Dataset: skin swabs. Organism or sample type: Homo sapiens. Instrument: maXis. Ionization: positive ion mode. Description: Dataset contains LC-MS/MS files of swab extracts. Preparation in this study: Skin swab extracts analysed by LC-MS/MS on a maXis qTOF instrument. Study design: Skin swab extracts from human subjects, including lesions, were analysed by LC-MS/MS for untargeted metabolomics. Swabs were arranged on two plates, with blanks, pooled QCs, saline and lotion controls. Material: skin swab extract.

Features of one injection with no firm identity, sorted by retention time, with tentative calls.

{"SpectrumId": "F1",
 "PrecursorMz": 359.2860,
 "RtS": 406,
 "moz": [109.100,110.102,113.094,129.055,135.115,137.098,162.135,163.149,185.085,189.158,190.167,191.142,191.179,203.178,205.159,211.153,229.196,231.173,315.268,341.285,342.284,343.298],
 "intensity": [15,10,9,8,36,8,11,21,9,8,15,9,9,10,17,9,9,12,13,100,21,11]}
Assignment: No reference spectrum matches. No confident formula. Small ions: 137.098 C9H13O+.

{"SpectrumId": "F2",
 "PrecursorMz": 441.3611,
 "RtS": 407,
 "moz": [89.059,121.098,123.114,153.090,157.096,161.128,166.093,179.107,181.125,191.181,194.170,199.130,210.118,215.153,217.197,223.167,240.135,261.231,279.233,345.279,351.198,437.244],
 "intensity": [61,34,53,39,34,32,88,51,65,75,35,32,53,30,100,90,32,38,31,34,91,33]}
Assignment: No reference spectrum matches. No confident formula. Small ions: 89.059 C4H9O2+. Possible markers: 89.059 (polyethylene glycol unit).

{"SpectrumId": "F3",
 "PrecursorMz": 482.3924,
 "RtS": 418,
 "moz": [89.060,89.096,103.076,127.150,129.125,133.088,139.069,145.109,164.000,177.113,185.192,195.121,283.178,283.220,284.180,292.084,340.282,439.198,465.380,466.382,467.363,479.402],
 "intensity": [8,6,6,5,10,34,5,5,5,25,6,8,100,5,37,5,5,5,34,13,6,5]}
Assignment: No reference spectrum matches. No confident formula. Small ions: 89.096 C5H13O+, 89.060 C4H9O2+.

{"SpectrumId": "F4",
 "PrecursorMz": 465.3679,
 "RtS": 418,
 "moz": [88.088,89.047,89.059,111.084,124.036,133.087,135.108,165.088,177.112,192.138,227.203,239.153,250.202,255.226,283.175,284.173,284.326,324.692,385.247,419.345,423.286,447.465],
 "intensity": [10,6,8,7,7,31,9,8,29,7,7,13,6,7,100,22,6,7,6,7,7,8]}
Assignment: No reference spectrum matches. Tentative formulas, best first: C27H49N2O4+ (score 0.32, explains 62%). Small ions: 89.059 C4H9O2+, 88.088 C3H10N3+.

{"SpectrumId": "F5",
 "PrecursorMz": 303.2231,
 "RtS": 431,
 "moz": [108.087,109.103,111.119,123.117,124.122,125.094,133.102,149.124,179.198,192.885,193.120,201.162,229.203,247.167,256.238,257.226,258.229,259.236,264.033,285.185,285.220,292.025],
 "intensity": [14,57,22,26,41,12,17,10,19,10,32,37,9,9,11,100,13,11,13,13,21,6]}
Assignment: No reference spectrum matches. No confident formula. Mass differences fit CO2 to 259.236. Small ions: 109.103 C8H13+.

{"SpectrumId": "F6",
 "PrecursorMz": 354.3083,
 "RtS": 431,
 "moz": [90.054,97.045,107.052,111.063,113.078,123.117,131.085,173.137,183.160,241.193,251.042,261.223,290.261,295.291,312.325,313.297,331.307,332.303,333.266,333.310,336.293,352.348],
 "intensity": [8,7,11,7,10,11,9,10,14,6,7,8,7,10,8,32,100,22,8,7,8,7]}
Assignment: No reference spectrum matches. No confident formula. Small ions: 123.117 C9H15+, 90.054 C3H8NO2+.

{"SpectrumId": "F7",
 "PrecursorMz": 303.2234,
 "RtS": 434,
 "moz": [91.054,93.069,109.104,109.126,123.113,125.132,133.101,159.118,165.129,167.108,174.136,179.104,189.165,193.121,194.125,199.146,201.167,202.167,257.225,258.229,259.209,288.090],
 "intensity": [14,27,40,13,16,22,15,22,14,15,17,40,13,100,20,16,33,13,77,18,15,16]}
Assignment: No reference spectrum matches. No confident formula.

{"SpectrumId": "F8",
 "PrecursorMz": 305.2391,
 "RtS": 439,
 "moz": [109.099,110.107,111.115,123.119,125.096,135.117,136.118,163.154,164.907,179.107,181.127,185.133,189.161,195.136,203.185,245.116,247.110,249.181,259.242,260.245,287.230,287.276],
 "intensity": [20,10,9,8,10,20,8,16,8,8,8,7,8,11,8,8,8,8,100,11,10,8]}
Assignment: Best ion formula, uncertain: C20H31O2+. The selected precursor is its M+2 isotope peak. Confidence 0.52.

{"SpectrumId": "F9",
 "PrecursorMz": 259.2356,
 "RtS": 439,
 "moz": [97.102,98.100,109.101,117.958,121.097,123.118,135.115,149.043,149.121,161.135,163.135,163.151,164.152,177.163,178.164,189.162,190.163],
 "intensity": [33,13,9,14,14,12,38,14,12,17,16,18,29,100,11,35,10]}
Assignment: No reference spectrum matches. No confident formula.

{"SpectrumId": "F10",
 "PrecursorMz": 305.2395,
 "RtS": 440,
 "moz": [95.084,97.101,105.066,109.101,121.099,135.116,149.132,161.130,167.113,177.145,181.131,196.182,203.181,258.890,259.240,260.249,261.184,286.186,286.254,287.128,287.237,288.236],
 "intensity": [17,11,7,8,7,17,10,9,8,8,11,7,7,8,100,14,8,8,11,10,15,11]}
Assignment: Best ion formula, uncertain: C20H31O2+. The selected precursor is its M+2 isotope peak. Confidence 0.56.

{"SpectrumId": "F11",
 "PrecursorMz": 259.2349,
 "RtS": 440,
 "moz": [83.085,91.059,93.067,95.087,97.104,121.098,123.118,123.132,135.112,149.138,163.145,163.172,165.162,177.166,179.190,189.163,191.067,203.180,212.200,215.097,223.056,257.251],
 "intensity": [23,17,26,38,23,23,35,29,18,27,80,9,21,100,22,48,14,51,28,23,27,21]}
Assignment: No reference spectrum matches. No confident formula. Small ions: 83.085 C6H11+.

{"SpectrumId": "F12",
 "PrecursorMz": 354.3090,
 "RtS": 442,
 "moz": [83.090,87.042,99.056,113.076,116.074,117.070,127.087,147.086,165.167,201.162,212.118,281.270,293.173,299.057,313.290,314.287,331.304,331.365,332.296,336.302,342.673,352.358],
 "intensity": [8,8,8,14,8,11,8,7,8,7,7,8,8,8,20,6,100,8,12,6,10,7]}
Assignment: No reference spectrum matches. No confident formula. Small ions: 99.056 C4H7N2O+, 87.042 C4H7O2+.

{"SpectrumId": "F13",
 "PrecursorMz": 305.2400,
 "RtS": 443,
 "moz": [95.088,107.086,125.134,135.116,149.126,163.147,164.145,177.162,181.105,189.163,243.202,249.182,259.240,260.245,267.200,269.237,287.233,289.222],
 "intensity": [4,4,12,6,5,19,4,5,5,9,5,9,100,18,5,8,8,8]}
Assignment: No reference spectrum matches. Tentative formulas, best first: C15H33N2O4+ (score 0.48, explains 71%). Small ions: 125.134 C9H17+.

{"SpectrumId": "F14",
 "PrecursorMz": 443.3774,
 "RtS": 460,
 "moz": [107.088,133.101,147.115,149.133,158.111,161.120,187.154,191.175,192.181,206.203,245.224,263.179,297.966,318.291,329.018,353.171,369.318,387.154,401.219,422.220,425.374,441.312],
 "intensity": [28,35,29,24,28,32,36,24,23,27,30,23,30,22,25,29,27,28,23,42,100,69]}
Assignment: Best ion formula, uncertain: C30H49O2+. The selected precursor is its M+2 isotope peak.

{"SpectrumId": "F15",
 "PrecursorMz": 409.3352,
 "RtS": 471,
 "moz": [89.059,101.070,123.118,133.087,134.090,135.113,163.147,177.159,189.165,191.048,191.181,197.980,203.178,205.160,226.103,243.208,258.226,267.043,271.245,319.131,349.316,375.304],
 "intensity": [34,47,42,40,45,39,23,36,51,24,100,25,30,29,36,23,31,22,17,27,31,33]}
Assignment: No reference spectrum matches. No confident formula. Mass differences fit C2H4O2 to 349.316. Small ions: 123.118 C9H15+, 101.070 C4H9N2O+, 89.059 C4H9O2+. Possible markers: 89.059 (polyethylene glycol unit).

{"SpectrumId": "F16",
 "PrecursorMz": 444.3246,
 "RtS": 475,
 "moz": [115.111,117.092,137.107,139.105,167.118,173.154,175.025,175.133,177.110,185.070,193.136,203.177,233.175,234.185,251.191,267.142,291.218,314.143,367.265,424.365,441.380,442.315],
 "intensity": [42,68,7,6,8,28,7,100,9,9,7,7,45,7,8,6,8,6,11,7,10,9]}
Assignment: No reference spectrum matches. Tentative formulas, best first: C24H47NO4P+ (score 0.10, explains 82%).

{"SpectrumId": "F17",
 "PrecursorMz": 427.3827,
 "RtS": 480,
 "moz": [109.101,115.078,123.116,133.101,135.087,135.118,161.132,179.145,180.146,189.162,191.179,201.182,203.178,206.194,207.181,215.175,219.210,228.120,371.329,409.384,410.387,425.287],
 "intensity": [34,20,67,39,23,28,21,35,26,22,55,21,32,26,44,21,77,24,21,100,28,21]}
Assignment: Best ion formula, uncertain: C30H49O+. The selected precursor is its M+2 isotope peak. Confidence 0.57.

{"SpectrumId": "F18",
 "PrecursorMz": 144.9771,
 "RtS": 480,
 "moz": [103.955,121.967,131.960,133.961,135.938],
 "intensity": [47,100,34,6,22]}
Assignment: Reads as inorganic or metal-containing ion. This scan alone may not settle the call. Confidence 0.66.

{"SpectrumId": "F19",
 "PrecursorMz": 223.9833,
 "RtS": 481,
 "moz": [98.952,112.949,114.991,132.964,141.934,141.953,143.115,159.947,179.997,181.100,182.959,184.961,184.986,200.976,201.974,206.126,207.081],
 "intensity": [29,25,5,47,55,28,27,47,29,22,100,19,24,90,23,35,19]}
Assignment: Reads as inorganic or metal-containing ion. This scan alone may not settle the call. Confidence 0.77.

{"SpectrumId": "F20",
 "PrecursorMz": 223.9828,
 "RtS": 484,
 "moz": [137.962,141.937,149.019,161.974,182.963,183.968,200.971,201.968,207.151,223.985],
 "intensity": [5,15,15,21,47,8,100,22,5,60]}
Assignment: Reads as inorganic or metal-containing ion. Confidence 0.80.

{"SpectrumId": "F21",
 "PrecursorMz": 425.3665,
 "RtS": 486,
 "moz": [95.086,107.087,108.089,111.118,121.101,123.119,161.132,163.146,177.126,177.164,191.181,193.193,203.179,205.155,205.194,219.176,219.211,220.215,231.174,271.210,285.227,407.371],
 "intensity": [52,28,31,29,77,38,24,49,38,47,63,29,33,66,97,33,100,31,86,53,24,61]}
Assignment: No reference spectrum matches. No confident formula. Small ions: 111.118 C8H15+.

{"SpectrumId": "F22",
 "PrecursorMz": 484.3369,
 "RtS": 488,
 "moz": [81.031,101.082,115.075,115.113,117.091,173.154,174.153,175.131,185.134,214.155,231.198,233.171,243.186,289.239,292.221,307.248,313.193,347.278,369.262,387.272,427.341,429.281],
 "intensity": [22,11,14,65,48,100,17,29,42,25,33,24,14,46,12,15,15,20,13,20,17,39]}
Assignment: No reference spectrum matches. Tentative formulas, best first: C25H46N3O6+ (score 0.13, explains 92%).
